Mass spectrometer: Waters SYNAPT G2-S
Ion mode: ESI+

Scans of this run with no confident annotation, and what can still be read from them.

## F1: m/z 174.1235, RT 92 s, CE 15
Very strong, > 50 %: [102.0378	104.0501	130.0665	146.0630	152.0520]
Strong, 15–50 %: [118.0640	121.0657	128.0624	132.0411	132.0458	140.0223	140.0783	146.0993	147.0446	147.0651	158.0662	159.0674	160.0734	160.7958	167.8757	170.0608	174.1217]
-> No annotation.

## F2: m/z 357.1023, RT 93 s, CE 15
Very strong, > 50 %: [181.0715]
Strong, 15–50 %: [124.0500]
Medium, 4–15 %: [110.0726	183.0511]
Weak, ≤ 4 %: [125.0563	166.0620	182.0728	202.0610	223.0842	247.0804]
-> Likely formula C13H16N4O8 ([M+H]+, ion C13H17N4O8+). Estimated probability 0.77.
Fragment ions: 124.0500 C5H6N3O+; 181.0715 C7H9N4O2+

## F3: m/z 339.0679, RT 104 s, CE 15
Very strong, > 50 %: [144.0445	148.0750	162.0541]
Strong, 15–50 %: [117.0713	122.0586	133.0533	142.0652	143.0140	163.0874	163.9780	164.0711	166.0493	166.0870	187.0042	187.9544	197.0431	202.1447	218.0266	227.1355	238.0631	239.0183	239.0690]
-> Ranked ion formulas (unconfirmed): C14H16ClN4O2S+ (91% of fragment height).
